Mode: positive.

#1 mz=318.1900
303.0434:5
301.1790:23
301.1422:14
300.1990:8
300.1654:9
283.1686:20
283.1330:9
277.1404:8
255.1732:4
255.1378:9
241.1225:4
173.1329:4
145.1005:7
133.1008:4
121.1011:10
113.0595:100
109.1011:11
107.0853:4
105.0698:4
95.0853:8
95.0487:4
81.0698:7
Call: Ion C15H28NO6+, likely [M+NH4]+ of C15H24O6; structure open. This scan alone may not settle the call. tR 515 s.
Fragment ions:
113.0595: C6H9O2+
109.1011: C8H13+
105.0698: C8H9+
95.0853: C7H11+
81.0698: C6H9+

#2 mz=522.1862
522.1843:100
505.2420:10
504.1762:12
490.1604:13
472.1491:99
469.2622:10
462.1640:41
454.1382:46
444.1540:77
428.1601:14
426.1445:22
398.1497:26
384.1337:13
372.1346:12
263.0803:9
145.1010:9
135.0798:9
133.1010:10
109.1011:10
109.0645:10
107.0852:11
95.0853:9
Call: Ion C27H28N3O8+, likely [M+H]+ of C27H27N3O8; structure open. tR 498 s.
Fragment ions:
522.1843: C27H28N3O8+ precursor
504.1762: C27H26N3O7+ loss of H2O
490.1604: C26H24N3O7+ loss of CH4O
472.1491: C26H22N3O6+ loss of CH6O2
462.1640: C25H24N3O6+ loss of C2H4O2
454.1382: C26H20N3O5+ loss of CH8O3
444.1540: C25H22N3O5+ loss of C2H6O3
428.1601: C25H22N3O4+ loss of C2H6O4
426.1445: C25H20N3O4+ loss of C2H8O4
398.1497: C24H20N3O3+
384.1337: C23H18N3O3+
263.0803: C16H11N2O2+
135.0798: C9H11O+
109.1011: C8H13+
109.0645: C7H9O+
107.0852: C8H11+
95.0853: C7H11+

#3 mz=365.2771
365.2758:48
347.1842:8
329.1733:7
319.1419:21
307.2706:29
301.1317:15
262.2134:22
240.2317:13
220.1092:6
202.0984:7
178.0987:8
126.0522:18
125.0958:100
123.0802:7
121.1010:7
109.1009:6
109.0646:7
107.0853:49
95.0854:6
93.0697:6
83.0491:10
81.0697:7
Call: [M+Na]+ of C19H38N2O3; a weak lead is Lauramidopropyl betaine, CCCCCCCCCCCC(=O)NCCC[N+](C)(C)CC(=O)[O-] or something close to it. This scan alone may not settle the call. tR 512 s.
Structure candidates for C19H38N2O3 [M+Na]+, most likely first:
Lauramidopropyl betaine, CCCCCCCCCCCC(=O)NCCC[N+](C)(C)CC(=O)[O-] (63%)
something else (37%)
Fragment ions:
365.2758: C19H38N2NaO3+ precursor
307.2706: C17H36N2NaO+ loss of C2H2O2
262.2134: C15H29NNaO+
240.2317: C15H30NO+
126.0522: C4H9NNaO2+
125.0958: C8H13O+
123.0802: C8H11O+
109.1009: C8H13+
109.0646: C7H9O+
107.0853: C8H11+
95.0854: C7H11+
93.0697: C7H9+
83.0491: C5H7O+
81.0697: C6H9+

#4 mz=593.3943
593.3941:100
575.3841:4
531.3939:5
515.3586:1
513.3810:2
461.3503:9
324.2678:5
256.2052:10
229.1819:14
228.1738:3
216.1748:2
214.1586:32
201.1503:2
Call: Formula candidates: C36H53N2O5+, score 0.87. Assuming C36H53N2O5+: fragment formulas: 575.3841 C36H51N2O4+, 531.3939 C35H51N2O2+, 513.3810 C35H49N2O+, 461.3503 C31H45N2O+, 324.2678 C23H34N+, 256.2052 C18H26N+, 228.1738 C16H22N+, 216.1748 C15H22N+, 214.1586 C15H20N+. Mass differences fit H2O to 575.3841, C5H8O4 to 461.3503. tR 509 s.

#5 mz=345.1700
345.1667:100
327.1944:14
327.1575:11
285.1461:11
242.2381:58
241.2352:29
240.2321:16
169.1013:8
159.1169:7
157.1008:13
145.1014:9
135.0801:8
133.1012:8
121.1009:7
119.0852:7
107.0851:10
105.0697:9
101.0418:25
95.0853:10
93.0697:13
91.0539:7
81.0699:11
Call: Fragments with one fitting formula: 169.1013 C13H13+, 159.1169 C12H15+, 157.1008 C12H13+, 135.0801 C9H11O+, 119.0852 C9H11+, 107.0851 C8H11+, 105.0697 C8H9+, 95.0853 C7H11+, 93.0697 C7H9+, 91.0539 C7H7+, 81.0699 C6H9+. tR 512 s.

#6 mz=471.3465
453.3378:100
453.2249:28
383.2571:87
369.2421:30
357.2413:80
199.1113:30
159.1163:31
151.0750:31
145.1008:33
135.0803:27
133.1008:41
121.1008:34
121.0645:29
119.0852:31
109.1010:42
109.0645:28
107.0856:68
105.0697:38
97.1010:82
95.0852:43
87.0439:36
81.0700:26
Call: Ion C30H47O4+, likely [M+H]+ of C30H46O4; structure open. tR 509 s.
Fragment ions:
383.2571: C25H35O3+ loss of C5H12O
369.2421: C24H33O3+
357.2413: C23H33O3+
199.1113: C14H15O+
159.1163: C12H15+
151.0750: C9H11O2+
135.0803: C9H11O+
121.0645: C8H9O+
119.0852: C9H11+
109.1010: C8H13+
109.0645: C7H9O+
107.0856: C8H11+
105.0697: C8H9+
97.1010: C7H13+
95.0852: C7H11+
87.0439: C4H7O2+
81.0700: C6H9+

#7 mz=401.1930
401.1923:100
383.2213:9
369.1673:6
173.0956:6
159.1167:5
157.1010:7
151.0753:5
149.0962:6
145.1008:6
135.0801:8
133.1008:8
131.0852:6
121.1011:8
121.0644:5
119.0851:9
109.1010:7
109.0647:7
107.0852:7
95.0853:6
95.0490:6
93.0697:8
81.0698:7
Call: Ion C21H30NaO6+, likely [M+Na]+ of C21H30O6; structure open. tR 515 s.
Fragment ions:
401.1923: C21H30NaO6+ precursor
369.1673: C20H26NaO5+ loss of CH4O
173.0956: C12H13O+
159.1167: C12H15+
157.1010: C12H13+
151.0753: C9H11O2+
149.0962: C10H13O+
135.0801: C9H11O+
131.0852: C10H11+
121.0644: C8H9O+
119.0851: C9H11+
109.1010: C8H13+
109.0647: C7H9O+
107.0852: C8H11+
95.0853: C7H11+
95.0490: C6H7O+
93.0697: C7H9+
81.0698: C6H9+

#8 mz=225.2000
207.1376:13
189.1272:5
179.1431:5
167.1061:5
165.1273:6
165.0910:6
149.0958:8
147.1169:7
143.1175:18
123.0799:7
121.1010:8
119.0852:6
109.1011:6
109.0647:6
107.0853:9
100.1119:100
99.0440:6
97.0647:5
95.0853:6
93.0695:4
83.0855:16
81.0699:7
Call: No confident match or formula. tR 507 s.

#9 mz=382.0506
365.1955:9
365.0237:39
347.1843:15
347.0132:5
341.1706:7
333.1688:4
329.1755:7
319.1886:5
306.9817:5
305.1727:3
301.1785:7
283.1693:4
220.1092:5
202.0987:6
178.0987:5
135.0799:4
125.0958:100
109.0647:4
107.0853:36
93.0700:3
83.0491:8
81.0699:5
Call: Formula candidates: C17H17ClNO5S+, score 0.36. Mass differences fit NH3 to 365.0237. Fragments with one fitting formula: 125.0958 C8H13O+, 107.0853 C8H11+, 83.0491 C5H7O+. tR 501 s.

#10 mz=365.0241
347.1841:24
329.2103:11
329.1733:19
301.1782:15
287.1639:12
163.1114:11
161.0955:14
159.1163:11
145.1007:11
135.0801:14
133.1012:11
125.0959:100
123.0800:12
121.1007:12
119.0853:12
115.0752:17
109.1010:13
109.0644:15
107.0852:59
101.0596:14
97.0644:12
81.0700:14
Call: Fragments with one fitting formula: 163.1114 C11H15O+, 159.1163 C12H15+, 135.0801 C9H11O+, 125.0959 C8H13O+, 123.0800 C8H11O+, 119.0853 C9H11+, 115.0752 C6H11O2+, 109.1010 C8H13+, 109.0644 C7H9O+, 107.0852 C8H11+, 101.0596 C5H9O2+, 97.0644 C6H9O+, 81.0700 C6H9+. tR 501 s.

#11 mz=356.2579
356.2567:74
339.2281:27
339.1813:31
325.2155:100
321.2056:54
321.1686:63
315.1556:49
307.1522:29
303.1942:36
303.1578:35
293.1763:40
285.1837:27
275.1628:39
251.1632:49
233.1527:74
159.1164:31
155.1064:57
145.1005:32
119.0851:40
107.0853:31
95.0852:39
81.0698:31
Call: Ion formula probably C23H34NO2+. This scan alone may not settle the call. tR 503 s.
Fragment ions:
356.2567: C23H34NO2+ precursor
325.2155: C22H29O2+ loss of CH5N
285.1837: C19H25O2+ loss of C4H9N
233.1527: C15H21O2+
159.1164: C12H15+
155.1064: C9H15O2+
119.0851: C9H11+
107.0853: C8H11+
95.0852: C7H11+
81.0698: C6H9+

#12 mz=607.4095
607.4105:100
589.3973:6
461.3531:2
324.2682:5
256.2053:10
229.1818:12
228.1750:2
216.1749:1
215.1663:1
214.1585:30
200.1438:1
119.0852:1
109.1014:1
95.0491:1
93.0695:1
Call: Formula candidates: C37H55N2O5+, score 0.88. Top candidate: [M+H]+ of C37H54N2O5. Assuming C37H55N2O5+: peaks explained: 589.3973 C37H53N2O4+, 461.3531 C31H45N2O+, 324.2682 C23H34N+, 256.2053 C18H26N+, 228.1750 C16H22N+, 214.1585 C15H20N+, 93.0695 C7H9+. Mass differences fit H2O to 589.3973. tR 513 s.

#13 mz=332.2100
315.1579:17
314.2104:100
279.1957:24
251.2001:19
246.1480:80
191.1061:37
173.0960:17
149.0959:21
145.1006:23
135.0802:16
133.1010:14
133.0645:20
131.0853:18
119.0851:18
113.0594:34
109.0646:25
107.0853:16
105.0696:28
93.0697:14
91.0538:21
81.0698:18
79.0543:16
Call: Fragments with one fitting formula: 131.0853 C10H11+, 119.0851 C9H11+, 113.0594 C6H9O2+, 109.0646 C7H9O+, 107.0853 C8H11+, 105.0696 C8H9+, 93.0697 C7H9+, 91.0538 C7H7+, 81.0698 C6H9+, 79.0543 C6H7+. Possible markers: 91.0538 (benzyl or tropylium). tR 513 s.

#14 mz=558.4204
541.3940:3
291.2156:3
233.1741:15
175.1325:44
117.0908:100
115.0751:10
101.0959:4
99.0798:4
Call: [M+NH4]+ of C27H56O10; best candidate, uncertain: PPG (9), CC(O)COC(C)COC(C)COC(C)COC(C)COC(C)COC(C)COC(C)COC(C)CO. Class: Organooxygen compounds. tR 504 s.
Structure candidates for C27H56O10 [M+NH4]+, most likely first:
PPG (9), CC(O)COC(C)COC(C)COC(C)COC(C)COC(C)COC(C)COC(C)COC(C)CO (67%)
something else (33%)
Fragment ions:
233.1741: C12H25O4+
175.1325: C9H19O3+
117.0908: C6H13O2+
115.0751: C6H11O2+

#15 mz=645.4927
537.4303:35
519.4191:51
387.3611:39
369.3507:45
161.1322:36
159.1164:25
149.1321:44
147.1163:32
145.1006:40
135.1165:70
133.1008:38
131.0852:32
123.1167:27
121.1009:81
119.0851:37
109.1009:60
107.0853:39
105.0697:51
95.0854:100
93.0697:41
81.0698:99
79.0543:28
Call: Ion formula probably C36H69O9+. This ion alone may not settle the call. tR 516 s.
Fragment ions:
161.1322: C12H17+
159.1164: C12H15+
149.1321: C11H17+
147.1163: C11H15+
135.1165: C10H15+
131.0852: C10H11+
123.1167: C9H15+
119.0851: C9H11+
109.1009: C8H13+
107.0853: C8H11+
105.0697: C8H9+
95.0854: C7H11+
93.0697: C7H9+
81.0698: C6H9+
79.0543: C6H7+
